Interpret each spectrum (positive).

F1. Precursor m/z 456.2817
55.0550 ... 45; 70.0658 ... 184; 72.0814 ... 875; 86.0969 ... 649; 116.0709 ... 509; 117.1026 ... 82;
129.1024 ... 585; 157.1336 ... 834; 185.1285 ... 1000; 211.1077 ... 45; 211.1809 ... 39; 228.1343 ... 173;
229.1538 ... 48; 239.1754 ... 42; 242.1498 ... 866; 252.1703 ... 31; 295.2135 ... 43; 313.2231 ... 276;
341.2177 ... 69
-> Tentative composition C21H38N5O6+. The call may need more than this one scan. Retention 4.2 min.
Annotated peaks: 55.0550 C4H7+ | 70.0658 C4H8N+ | 72.0814 C4H10N+ | 86.0969 C5H12N+ | 116.0709 C5H10NO2+ | 117.1026 C5H13N2O+ | 129.1024 C6H13N2O+ | 157.1336 C8H17N2O+ | 185.1285 C9H17N2O2+ | 211.1077 C10H15N2O3+ | 228.1343 C10H18N3O3+ | 239.1754 C13H23N2O2+ | 242.1498 C11H20N3O3+ | 295.2135 C15H27N4O2+

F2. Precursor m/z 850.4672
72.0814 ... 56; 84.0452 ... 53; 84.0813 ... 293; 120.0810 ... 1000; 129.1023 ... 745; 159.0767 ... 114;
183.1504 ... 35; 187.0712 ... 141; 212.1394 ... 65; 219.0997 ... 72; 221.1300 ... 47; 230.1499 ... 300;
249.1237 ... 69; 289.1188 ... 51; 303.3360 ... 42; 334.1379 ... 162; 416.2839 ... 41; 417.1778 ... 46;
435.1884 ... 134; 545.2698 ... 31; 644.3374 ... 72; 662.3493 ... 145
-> Low-mass fragments fit 159.0767 C6H11N2O3+, 129.1023 C6H13N2O+, 120.0810 C8H10N+, 84.0813 C5H10N+, 72.0814 C4H10N+. Possible markers: 120.0810 (phenylalanine immonium), 84.0813 (lysine or pipecolate immonium). Formula: undetermined. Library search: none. Retention 4.1 min.

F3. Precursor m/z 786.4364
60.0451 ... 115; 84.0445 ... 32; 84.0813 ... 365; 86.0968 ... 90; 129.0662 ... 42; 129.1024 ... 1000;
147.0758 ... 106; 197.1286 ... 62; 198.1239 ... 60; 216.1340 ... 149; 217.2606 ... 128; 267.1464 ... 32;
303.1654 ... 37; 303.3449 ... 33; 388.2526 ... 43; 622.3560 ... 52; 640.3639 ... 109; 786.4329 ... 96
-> Low-mass fragments fit 129.1024 C6H13N2O+, 86.0968 C5H12N+, 84.0813 C5H10N+. Possible markers: 84.0813 (lysine or pipecolate immonium). Formula: undetermined. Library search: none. Retention 4.0 min.

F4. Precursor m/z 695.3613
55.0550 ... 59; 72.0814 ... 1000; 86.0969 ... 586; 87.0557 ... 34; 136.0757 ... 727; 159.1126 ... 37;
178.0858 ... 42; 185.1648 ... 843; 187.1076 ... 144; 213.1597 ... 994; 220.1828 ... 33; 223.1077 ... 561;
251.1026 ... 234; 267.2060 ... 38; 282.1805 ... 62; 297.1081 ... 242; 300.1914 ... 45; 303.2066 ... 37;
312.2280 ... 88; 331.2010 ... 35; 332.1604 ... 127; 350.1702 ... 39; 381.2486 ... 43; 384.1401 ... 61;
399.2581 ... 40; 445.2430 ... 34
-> Tentative composition C32H51N6O11+. Retention 4.3 min.
Structure candidates for C32H50N6O11 [M+H]+, most likely first: CC(C)CC(NC(=O)C(CCC(=O)O)NC(=O)C(NC(=O)C(NC(=O)C(N)Cc1ccc(O)cc1)C(C)O)C(C)C)C(=O)NC(C)C(=O)O, p=0.06 | CCC(C)C(NC(=O)C(N)C(C)C)C(=O)NC(Cc1ccc(O)cc1)C(=O)NC(CO)C(=O)NC(CC(=O)O)C(=O)NC(C(=O)O)C(C)C (in silico), p=0.06 | other, p=0.88
Annotated peaks: 55.0550 C4H7+ | 72.0814 C4H10N+ | 86.0969 C5H12N+ | 136.0757 C8H10NO+ | 185.1648 C10H21N2O+ | 187.1076 C8H15N2O3+ | 213.1597 C11H21N2O2+ | 223.1077 C11H15N2O3+ | 251.1026 C12H15N2O4+ | 297.1081 C13H17N2O6+ | 332.1604 C15H20N6O3+• | 381.2486 C18H37O8+ | 399.2581 C14H35N6O7+

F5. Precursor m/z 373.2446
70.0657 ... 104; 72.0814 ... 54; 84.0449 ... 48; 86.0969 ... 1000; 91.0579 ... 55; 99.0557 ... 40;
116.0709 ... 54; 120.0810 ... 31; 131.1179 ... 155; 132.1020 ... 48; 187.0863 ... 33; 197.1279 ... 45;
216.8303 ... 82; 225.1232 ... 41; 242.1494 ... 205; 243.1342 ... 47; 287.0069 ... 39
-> Tentatively Gln-Leu-Ile, CCC(C)C(NC(=O)C(CC(C)C)NC(=O)C(N)CCC(N)=O)C(=O)O or a related isomer (C17H32N4O5, [M+H]+). Retention 4.1 min.
Annotated peaks: 70.0657 C4H8N+ | 72.0814 C4H10N+ | 84.0449 C4H6NO+ | 86.0969 C5H12N+ | 99.0557 C4H7N2O+ | 116.0709 C5H10NO2+ | 131.1179 C6H15N2O+ | 132.1020 C6H14NO2+ | 225.1232 C11H17N2O3+ | 243.1342 C11H19N2O4+

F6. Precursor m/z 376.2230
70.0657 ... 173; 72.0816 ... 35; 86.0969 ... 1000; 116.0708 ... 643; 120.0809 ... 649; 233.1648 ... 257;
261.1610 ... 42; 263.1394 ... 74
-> Tentatively Leu-Phe-Pro, CC(C)CC(N)C(=O)NC(Cc1ccccc1)C(=O)N1CCCC1C(=O)O or a related isomer (C20H29N3O4, [M+H]+). Class: Carboxylic acids and derivatives. Retention 4.2 min.
Structure candidates for C20H29N3O4 [M+H]+, most likely first: Leu-Phe-Pro, CC(C)CC(N)C(=O)NC(Cc1ccccc1)C(=O)N1CCCC1C(=O)O, p=0.25 | Ile-Phe-Pro, CCC(C)C(N)C(=O)NC(Cc1ccccc1)C(=O)N1CCCC1C(=O)O, p=0.09 | Phe-Leu-Pro, CC(C)CC(NC(=O)C(N)Cc1ccccc1)C(=O)N1CCCC1C(=O)O, p=0.04 | Phe-Ile-Pro, CCC(C)C(NC(=O)C(N)Cc1ccccc1)C(=O)N1CCCC1C(=O)O, p=0.04 | other, p=0.58
Annotated peaks: 70.0657 C4H8N+ | 86.0969 C5H12N+ | 116.0708 C5H10NO2+ | 120.0809 C8H10N+ | 233.1648 C14H21N2O+ | 261.1610 C15H21N2O2+ | 263.1394 C14H19N2O3+

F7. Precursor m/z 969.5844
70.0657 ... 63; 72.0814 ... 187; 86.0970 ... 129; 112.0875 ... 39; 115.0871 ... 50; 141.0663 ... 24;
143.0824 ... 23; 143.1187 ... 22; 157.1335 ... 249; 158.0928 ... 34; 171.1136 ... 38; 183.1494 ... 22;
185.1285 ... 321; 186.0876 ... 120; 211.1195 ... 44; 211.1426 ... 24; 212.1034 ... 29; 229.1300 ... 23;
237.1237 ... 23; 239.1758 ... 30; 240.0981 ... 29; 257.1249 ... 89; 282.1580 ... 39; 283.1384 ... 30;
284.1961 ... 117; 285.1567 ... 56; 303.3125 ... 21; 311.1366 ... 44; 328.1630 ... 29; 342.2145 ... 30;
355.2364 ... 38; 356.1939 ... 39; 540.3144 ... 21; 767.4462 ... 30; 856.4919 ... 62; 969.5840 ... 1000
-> Low-mass fragments fit 171.1136 C8H15N2O2+, 158.0928 C6H12N3O2+, 143.1187 C7H15N2O+, 141.0663 C6H9N2O2+, 115.0871 C5H11N2O+, 112.0875 C5H10N3+, 86.0970 C5H12N+, 72.0814 C4H10N+, 70.0657 C4H8N+. Possible markers: 86.0970 (leucine or isoleucine immonium), 70.0657 (proline immonium). Formula: undetermined. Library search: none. Retention 4.2 min.

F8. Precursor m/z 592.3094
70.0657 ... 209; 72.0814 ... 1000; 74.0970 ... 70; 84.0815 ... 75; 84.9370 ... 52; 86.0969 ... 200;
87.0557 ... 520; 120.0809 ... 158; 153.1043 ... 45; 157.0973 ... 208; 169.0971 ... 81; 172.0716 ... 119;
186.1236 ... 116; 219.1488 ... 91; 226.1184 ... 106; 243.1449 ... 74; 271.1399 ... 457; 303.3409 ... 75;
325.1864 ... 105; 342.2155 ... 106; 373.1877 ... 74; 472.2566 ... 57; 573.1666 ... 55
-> Tentative composition C27H42N7O8+. Another ion of the same compound would help confirm this. Retention 4.3 min.
Annotated peaks: 70.0657 C4H8N+ | 72.0814 C4H10N+ | 74.0970 C4H12N+ | 84.0815 C5H10N+ | 86.0969 C5H12N+ | 87.0557 C3H7N2O+ | 120.0809 C8H10N+ | 157.0973 C7H13N2O2+ | 169.0971 C8H13N2O2+ | 172.0716 C6H10N3O3+ | 186.1236 C8H16N3O2+ | 226.1184 C10H16N3O3+ | 271.1399 C10H23O8+ | 325.1864 C14H29O8+ | 472.2566 C24H34N5O5+

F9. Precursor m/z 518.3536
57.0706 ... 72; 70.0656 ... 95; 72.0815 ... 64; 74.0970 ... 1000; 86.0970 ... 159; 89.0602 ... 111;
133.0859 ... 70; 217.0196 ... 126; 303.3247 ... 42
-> Low-mass fragments fit 133.0859 C6H13O3+, 89.0602 C4H9O2+, 86.0970 C5H12N+, 74.0970 C4H12N+, 72.0815 C4H10N+, 70.0656 C4H8N+. Possible markers: 86.0970 (leucine or isoleucine immonium). Formula: undetermined. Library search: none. Retention 4.2 min.

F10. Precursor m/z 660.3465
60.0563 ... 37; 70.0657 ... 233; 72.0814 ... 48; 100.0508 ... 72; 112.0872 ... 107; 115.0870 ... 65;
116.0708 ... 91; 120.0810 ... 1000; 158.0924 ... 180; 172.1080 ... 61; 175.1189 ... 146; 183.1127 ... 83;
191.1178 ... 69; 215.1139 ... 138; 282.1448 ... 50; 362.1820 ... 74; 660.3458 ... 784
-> Low-mass fragments fit 120.0810 C8H10N+, 116.0708 C5H10NO2+, 115.0870 C5H11N2O+, 112.0872 C5H10N3+, 100.0508 C3H6N3O+, 70.0657 C4H8N+. Possible markers: 120.0810 (phenylalanine immonium), 70.0657 (proline immonium). Formula: undetermined. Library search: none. Retention 4.3 min.

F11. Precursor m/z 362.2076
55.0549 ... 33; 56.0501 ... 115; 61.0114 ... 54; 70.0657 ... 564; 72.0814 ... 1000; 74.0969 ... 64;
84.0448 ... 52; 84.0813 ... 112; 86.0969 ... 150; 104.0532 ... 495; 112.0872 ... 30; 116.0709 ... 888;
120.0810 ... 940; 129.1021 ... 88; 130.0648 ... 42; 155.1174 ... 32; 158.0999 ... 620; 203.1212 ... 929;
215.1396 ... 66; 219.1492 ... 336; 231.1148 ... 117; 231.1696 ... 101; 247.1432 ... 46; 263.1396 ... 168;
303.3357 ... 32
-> Tentatively Val-Phe-Pro, CC(C)C(N)C(=O)NC(Cc1ccccc1)C(=O)N1CCCC1C(=O)O or a related isomer (C19H27N3O4, [M+H]+). Retention 4.3 min.
Structure candidates for C19H27N3O4 [M+H]+, most likely first: Val-Phe-Pro, CC(C)C(N)C(=O)NC(Cc1ccccc1)C(=O)N1CCCC1C(=O)O, p=0.55 | Phe-Val-Pro, CC(C)C(NC(=O)C(N)Cc1ccccc1)C(=O)N1CCCC1C(=O)O, p=0.04 | other, p=0.41
Annotated peaks: 56.0501 C3H6N+ | 70.0657 C4H8N+ | 72.0814 C4H10N+ | 74.0969 C4H12N+ | 84.0448 C4H6NO+ | 84.0813 C5H10N+ | 86.0969 C5H12N+ | 116.0709 C5H10NO2+ | 120.0810 C8H10N+ | 129.1021 C6H13N2O+ | 130.0648 C9H8N+ | 215.1396 C10H19N2O3+ | 219.1492 C13H19N2O+ | 263.1396 C14H19N2O3+

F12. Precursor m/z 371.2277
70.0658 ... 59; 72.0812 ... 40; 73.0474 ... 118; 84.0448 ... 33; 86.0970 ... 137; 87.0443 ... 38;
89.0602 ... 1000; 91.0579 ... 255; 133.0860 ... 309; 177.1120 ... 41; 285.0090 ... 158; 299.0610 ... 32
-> Low-mass fragments fit 133.0860 C6H13O3+, 89.0602 C4H9O2+, 86.0970 C5H12N+. Possible markers: 133.0860 (polyethylene glycol unit), 89.0602 (polyethylene glycol unit). Formula: undetermined. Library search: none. Retention 4.0 min.

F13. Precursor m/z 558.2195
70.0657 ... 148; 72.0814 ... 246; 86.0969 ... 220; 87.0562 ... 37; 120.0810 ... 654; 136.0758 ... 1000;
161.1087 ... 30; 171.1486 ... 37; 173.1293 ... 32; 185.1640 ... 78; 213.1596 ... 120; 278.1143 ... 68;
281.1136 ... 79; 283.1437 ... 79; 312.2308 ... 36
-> C26H32N5O9+; most likely C26H31N5O9 as [M+H]+. No structure assigned. Retention 4.1 min.
Annotated peaks: 70.0657 C4H8N+ | 72.0814 C4H10N+ | 86.0969 C5H12N+ | 120.0810 C8H10N+ | 136.0758 C8H10NO+ | 213.1596 C11H21N2O2+ | 278.1143 C13H16N3O4+ | 281.1136 C13H17N2O5+

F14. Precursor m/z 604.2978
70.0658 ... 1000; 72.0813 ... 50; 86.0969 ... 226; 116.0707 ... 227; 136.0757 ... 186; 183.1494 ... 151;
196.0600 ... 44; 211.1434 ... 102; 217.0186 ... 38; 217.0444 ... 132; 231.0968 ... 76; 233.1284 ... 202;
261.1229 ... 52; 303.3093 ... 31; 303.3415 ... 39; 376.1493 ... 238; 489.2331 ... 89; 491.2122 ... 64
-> Tentative composition C29H42N5O9+. Retention 4.1 min.
Annotated peaks: 70.0658 C4H8N+ | 72.0813 C4H10N+ | 86.0969 C5H12N+ | 116.0707 C5H10NO2+ | 136.0757 C8H10NO+ | 183.1494 C10H19N2O+ | 211.1434 C9H17N5O+• | 233.1284 C13H17N2O2+ | 376.1493 C15H24N2O9+•

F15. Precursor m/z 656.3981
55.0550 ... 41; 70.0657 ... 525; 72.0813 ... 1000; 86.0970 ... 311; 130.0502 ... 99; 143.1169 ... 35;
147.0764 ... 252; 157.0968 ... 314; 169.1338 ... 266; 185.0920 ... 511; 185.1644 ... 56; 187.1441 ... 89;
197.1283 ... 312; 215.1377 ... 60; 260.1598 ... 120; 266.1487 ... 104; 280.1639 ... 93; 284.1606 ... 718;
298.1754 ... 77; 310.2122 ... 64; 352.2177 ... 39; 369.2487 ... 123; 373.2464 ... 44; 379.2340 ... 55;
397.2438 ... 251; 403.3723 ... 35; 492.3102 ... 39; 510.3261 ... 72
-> Low-mass fragments fit 169.1338 C9H17N2O+, 147.0764 C5H11N2O3+, 130.0502 C5H8NO3+, 86.0970 C5H12N+, 72.0813 C4H10N+, 70.0657 C4H8N+. Possible markers: 86.0970 (leucine or isoleucine immonium), 70.0657 (proline immonium). Formula: undetermined. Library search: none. Retention 4.2 min.

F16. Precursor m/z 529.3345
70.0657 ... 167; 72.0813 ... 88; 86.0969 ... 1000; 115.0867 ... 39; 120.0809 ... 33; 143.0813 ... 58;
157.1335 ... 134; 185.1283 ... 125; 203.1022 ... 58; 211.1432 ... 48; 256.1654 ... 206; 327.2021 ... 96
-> Tentative composition C24H45N6O7+. The call may need more than this one scan. Retention 4.1 min.
Annotated peaks: 70.0657 C4H8N+ | 72.0813 C4H10N+ | 86.0969 C5H12N+ | 143.0813 C6H11N2O2+ | 157.1335 C8H17N2O+ | 185.1283 C9H17N2O2+ | 256.1654 C12H22N3O3+

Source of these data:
Sample origin: Leptolyngbya boryana PCC 6306
Acquired on: Q Exactive HF
Preparation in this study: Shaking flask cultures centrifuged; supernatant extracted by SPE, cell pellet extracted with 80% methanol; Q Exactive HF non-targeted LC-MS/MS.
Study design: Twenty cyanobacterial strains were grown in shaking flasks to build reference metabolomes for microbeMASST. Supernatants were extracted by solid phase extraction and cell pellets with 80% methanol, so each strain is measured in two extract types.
Material: culture supernatant
Setting: shaking flask culture
Extract: solid phase extraction
Title: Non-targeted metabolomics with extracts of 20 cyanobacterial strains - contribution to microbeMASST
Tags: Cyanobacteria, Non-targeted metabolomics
